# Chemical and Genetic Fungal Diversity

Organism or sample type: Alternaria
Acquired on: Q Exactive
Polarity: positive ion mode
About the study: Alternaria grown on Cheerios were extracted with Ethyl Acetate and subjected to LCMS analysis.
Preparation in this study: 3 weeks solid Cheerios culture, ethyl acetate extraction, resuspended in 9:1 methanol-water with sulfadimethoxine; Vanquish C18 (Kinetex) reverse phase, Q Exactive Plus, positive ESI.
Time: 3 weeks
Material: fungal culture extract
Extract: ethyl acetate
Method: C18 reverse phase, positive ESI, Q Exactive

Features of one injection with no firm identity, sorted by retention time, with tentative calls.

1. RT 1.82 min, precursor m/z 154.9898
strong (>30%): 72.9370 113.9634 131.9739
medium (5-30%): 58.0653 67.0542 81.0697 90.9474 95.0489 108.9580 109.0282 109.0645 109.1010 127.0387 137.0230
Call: Reads as iron adduct ion (FeC4H7N2O+). (p = 0.93)

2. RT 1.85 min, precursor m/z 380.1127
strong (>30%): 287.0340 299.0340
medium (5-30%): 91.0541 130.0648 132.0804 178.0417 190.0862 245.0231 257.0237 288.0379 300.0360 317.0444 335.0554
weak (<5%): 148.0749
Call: Low-mass fragments fit 132.0804 C9H10N+, 130.0648 C9H8N+, 91.0541 C7H7+. No formula scored well. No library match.

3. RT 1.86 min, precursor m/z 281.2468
strong (>30%): 57.0700 [C4H9+] 67.0542 [C5H7+] 69.0698 [C5H9+] 81.0697 [C6H9+] 83.0853 [C6H11+] 95.0853 [C7H11+] 97.1009 [C7H13+] 109.1010 [C8H13+] 217.0375 235.0479 245.2259 [C18H29+ (loss of 2 H2O)]
medium (5-30%): 55.0544 [C4H7+] 119.0851 [C9H11+] 263.2359 [C18H31O+ (loss of H2O)]
Call: Composition C18H33O2+; not identified further. Likely class: Fatty Acyls. (p = 1.00)

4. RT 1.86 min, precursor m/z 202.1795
strong (>30%): 62.0601 [C2H8NO+] 202.1797 [C11H24NO2+ precursor]
medium (5-30%): 57.0700 [C4H9+] 81.0697 [C6H9+] 85.0281 [C4H5O2+] 86.0962 [C5H12N+] 95.0852 [C7H11+] 102.0547 [C4H8NO2+] 102.0911 [C5H12NO+] 123.1165 [C9H15+ (loss of C2H9NO2)] 144.0803 146.1170 [C7H16NO2+ (loss of C4H8)] 165.0908 185.0589
Call: Ion C11H24NO2+, likely [M+H]+ of C11H23NO2; structure open. (p = 0.84).
Candidates for C11H23NO2 [M+H]+, with the chance of each: 4-Hydroxy-1-(2-hydroxyethyl)-2,2,6,6-tetramethylpiperidine, CC1(C)CC(O)CC(C)(C)N1CCO 0.22; N-(2-hydroxyethyl)nonanamide, CCCCCCCCC(=O)NCCO 0.21; N-(2-hydroxyethyl)-7-methyloctanamide, CC(C)CCCCCC(=O)NCCO 0.08; none of these 0.49

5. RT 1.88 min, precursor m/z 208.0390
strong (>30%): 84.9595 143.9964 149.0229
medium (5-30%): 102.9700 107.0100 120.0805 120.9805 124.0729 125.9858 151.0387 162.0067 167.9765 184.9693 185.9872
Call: Reads as calcium adduct ion (CaC7H10N3O2+). (p = 0.56)

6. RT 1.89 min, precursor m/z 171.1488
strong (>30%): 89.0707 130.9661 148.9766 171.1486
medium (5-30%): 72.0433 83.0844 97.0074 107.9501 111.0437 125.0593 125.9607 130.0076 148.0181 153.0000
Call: Best ion formula, uncertain: C9H19N2O+. Much of the strong signal is not assigned to this ion.

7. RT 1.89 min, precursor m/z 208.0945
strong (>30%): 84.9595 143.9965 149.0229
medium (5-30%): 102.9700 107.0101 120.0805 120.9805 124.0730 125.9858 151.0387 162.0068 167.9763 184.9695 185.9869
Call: Best ion formula, uncertain: C9H15NNaO3+. This spectrum alone may not be enough to confirm it. Much of the strong signal is not assigned to this ion.

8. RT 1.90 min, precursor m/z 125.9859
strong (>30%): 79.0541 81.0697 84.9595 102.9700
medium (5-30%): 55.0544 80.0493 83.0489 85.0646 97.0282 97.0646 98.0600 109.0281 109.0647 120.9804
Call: No formula scored well. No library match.

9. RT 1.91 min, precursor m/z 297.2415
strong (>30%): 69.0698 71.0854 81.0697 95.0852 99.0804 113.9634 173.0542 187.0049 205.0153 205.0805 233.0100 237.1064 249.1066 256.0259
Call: Composition C18H33O3+; not identified further. Much of the strong signal is not assigned to this ion.

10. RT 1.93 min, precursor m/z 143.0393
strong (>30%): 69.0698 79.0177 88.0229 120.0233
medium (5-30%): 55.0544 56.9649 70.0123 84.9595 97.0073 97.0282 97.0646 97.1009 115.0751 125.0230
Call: Low-mass fragments fit 97.0646 C6H9O+, 69.0698 C5H9+. No formula scored well. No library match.

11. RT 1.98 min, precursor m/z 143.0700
strong (>30%): 69.0698 [C5H9+ (loss of C2H2O3)] 115.0750 [C6H11O2+ (loss of CO)] 120.0233 125.0230
medium (5-30%): 55.0544 [C4H7+ (loss of C3H4O3)] 81.0696 [C6H9+ (loss of CH2O3)] 83.0854 84.9595 97.0075 97.0281 [C5H5O2+ (loss of C2H6O)] 97.0646 [C6H9O+ (loss of CH2O2)] 97.1009 98.0597 125.0593 [C7H9O2+ (loss of H2O)]
Call: Composition C7H11O3+; not identified further. (p = 0.99)

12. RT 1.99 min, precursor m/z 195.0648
strong (>30%): 125.0229 [C6H5O3+ (loss of C4H6O)] 125.0592 [C7H9O2+ (loss of C3H2O2)] 137.0593 [C8H9O2+ (loss of C2H2O2)] 139.0385 [C7H7O3+ (loss of C3H4O)] 142.0494 153.0904 181.0853
medium (5-30%): 81.0696 [C6H9+] 97.0281 [C5H5O2+ (loss of C5H6O2)] 109.0644 [C7H9O+ (loss of C3H2O3)] 111.0800 [C7H11O+ (loss of C3O3)] 115.0386 [C5H7O3+ (loss of C5H4O)] 139.0748 [C8H11O2+ (loss of C2O2)] 180.1012
Call: Ion C10H11O4+, likely [M+H]+ of C10H10O4; structure open. (p = 0.80)

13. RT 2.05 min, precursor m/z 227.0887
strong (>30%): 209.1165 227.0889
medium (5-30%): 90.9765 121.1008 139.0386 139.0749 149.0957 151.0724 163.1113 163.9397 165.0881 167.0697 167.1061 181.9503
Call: Best ion formula, uncertain: C9H16NaO5+. This spectrum alone may not be enough to confirm it.

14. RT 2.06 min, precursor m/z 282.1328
strong (>30%): 55.0544 [C4H7+] 57.0701 [C4H9+] 69.0698 [C5H9+] 71.0854 [C5H11+] 81.0697 [C6H9+] 83.0853 [C6H11+] 95.0854 [C7H11+] 97.1010 [C7H13+] 109.1010 [C8H13+] 121.1009 [C9H13+] 217.0379 219.0647 [C12H11O4+ (loss of C2H9NO)] 235.0485 237.0753 [C12H13O5+ (loss of C2H7N)]
Call: Ion C14H20NO5+, likely [M+NH4]+ of C14H16O5; structure open. (p = 0.79).
Candidates for C14H16O5 [M+NH4]+, with the chance of each: ethyl 4,6-dimethoxy-3-methyl-1-benzofuran-2-carboxylate, CCOC(=O)c1oc2cc(OC)cc(OC)c2c1C 0.12; CCOC(=O)c1c(C)oc2cc(OCC)c(O)cc12 0.08; ethyl 5,6-dimethoxy-2-methyl-1-benzofuran-3-carboxylate, CCOC(=O)c1c(C)oc2cc(OC)c(OC)cc12 0.08; none of these 0.72

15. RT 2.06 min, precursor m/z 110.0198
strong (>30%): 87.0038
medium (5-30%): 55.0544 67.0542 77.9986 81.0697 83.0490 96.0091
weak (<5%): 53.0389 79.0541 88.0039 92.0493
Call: No formula scored well. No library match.

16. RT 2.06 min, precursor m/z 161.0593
strong (>30%): 105.0696 [C8H9+ (loss of C2O2)] 133.0645 [C9H9O+ (loss of CO)] 161.0595 [C10H9O2+ precursor]
medium (5-30%): 56.9649 69.0698 71.0854 79.0177 [C5H3O+ (loss of C5H6O)] 97.9911 116.0016 118.0648 119.0489 [C8H7O+ (loss of C2H2O)] 137.9865 138.0339 138.9853
Call: Composition C10H9O2+; not identified further. A better scan would help confirm this. (p = 0.96)

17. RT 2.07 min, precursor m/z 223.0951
strong (>30%): 149.0230 [C8H5O3+ (loss of C4H10O)] 149.0594 [C9H9O2+ (loss of C3H6O2)] 159.9688 181.0852 [C10H13O3+ (loss of C2H2O)] 205.0852 [C12H13O3+ (loss of H2O)] 223.0944 [C12H15O4+ precursor]
medium (5-30%): 111.0438 [C6H7O2+] 113.9634 119.0488 [C8H7O+] 141.9583 178.0857 180.1013 187.0750 [C12H11O2+ (loss of 2 H2O)] 200.9718
Call: Ion C12H15O4+, likely [M+H]+ of C12H14O4; structure open. (p = 0.82)

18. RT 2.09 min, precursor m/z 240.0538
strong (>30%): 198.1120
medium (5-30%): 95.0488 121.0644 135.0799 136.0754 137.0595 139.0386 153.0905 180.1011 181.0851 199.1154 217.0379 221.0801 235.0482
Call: Low-mass fragments fit 136.0754 C8H10NO+, 135.0799 C9H11O+, 121.0644 C8H9O+, 95.0488 C6H7O+. No formula scored well. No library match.

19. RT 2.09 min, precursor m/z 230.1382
strong (>30%): 57.0700 [C4H9+] 86.0961 [C5H12N+] 100.0391 [C4H6NO2+] 109.1009 [C8H13+] 141.0906 [C8H13O2+ (loss of C3H7NO2)] 194.0805
medium (5-30%): 67.0542 [C5H7+] 70.0650 [C4H8N+] 130.0859 [C6H12NO2+] 132.1017 [C6H14NO2+ (loss of C5H6O2)] 170.1167 [C9H16NO2+ (loss of C2H4O2)] 184.0961 [C9H14NO3+ (loss of C2H6O)] 212.0901 230.1394 [C11H20NO4+ precursor]
Call: Ion C11H20NO4+, likely [M+H]+ of C11H19NO4; structure open. (p = 0.85)

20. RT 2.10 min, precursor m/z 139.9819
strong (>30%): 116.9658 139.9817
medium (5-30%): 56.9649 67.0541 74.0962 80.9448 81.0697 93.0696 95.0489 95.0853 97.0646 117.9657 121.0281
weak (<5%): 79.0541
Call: No formula scored well. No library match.

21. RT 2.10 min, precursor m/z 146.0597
strong (>30%): 146.0596 [C9H8NO+ precursor]
medium (5-30%): 118.0649 [C8H8N+ (loss of CO)] 122.0189 128.0491 [C9H6N+ (loss of H2O)]
weak (<5%): 91.0540 [C7H7+ (loss of C2HNO)] 100.0753 100.1118 103.0539 [C8H7+ (loss of HNCO)] 105.0696 117.0695 119.0489 [C8H7O+ (loss of HCN)] 119.0855 123.9640 124.0146
Call: Best ion formula, uncertain: C9H8NO+. (p = 0.88)

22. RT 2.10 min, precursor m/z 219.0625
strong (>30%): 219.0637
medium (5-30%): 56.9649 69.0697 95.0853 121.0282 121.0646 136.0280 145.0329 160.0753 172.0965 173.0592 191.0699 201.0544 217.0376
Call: Low-mass fragments fit 121.0646 C8H9O+, 95.0853 C7H11+, 69.0697 C5H9+. No formula scored well. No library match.

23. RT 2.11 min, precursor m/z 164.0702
strong (>30%): 164.0700 [C9H10NO2+ precursor]
medium (5-30%): 79.0540 [C6H7+ (loss of C3H3NO2)] 91.0540 [C7H7+ (loss of C2H3NO2)] 93.0696 [C7H9+ (loss of C2HNO2)] 105.0696 [C8H9+ (loss of CHNO2)] 117.0695 119.0852 123.0437 [C7H7O2+ (loss of C2H3N)] 135.0800 139.9818 145.0645 147.0435 [C9H7O2+ (loss of NH3)] 147.0549 147.0799
Call: Best ion formula, uncertain: C9H10NO2+. (p = 0.78)

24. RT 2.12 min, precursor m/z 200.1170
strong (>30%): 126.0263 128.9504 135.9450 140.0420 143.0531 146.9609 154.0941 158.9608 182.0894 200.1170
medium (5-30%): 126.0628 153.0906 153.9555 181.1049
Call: No formula scored well. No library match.

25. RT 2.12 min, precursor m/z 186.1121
strong (>30%): 57.0700 [C4H9+] 85.0282 [C4H5O2+] 95.0853 [C7H11+ (loss of C2H5NO3)] 102.0547 [C4H8NO2+ (loss of C5H8O)] 102.0911 [C5H12NO+ (loss of C4H4O2)] 123.0801 [C8H11O+ (loss of CH5NO2)] 139.0750 [C8H11O2+ (loss of CH5NO)] 141.0906 [C8H13O2+ (loss of CH3NO)]
medium (5-30%): 81.0697 [C6H9+] 85.0646 [C5H9O+] 107.0853 [C8H11+ (loss of CH5NO3)] 151.0750 [C9H11O2+ (loss of H2O + NH3)] 167.0698 167.1060
Call: Ion C9H16NO3+, likely [M+H]+ of C9H15NO3; structure open. (p = 0.79).
Candidates for C9H15NO3 [M+H]+, with the chance of each: CC(=O)CC(=O)NC(=O)CC(C)C (in silico) 0.07; 2-methyl-N-(3-oxobutanoyl)butanamide, CCC(C)C(=O)NC(=O)CC(C)=O 0.06; N-(3-oxobutanoyl)pentanamide, CCCCC(=O)NC(=O)CC(C)=O 0.04; none of these 0.83

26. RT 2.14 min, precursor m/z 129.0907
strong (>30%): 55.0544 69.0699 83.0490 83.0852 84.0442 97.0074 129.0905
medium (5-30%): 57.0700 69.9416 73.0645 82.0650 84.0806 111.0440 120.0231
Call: Precursor loses CH2O2 to 83.0852, C2H6O to 83.0490, C2H4O2 to 69.0699. Low-mass fragments fit 84.0806 C5H10N+, 84.0442 C4H6NO+, 83.0852 C6H11+, 83.0490 C5H7O+, 82.0650 C5H8N+, 73.0645 C4H9O+, 69.0699 C5H9+, 57.0700 C4H9+, 55.0544 C4H7+. No formula scored well. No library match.

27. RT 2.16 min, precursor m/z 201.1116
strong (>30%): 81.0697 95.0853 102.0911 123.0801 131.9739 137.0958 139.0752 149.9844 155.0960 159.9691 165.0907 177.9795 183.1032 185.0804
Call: Precursor loses 2 H2O to 165.0907, CH2O2 + H2O to 137.0958. Low-mass fragments fit 139.0752 C8H11O2+, 137.0958 C9H13O+, 123.0801 C8H11O+, 95.0853 C7H11+, 81.0697 C6H9+. No formula scored well. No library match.

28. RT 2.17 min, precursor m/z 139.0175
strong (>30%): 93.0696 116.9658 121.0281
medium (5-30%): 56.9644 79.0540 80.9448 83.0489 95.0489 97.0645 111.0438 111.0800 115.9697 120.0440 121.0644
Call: No formula scored well. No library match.

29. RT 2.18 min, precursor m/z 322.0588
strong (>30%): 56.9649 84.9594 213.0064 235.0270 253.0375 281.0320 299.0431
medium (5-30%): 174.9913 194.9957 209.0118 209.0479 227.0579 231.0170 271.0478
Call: Reads as calcium adduct ion (CaC13H16NO6+). (p = 0.72)
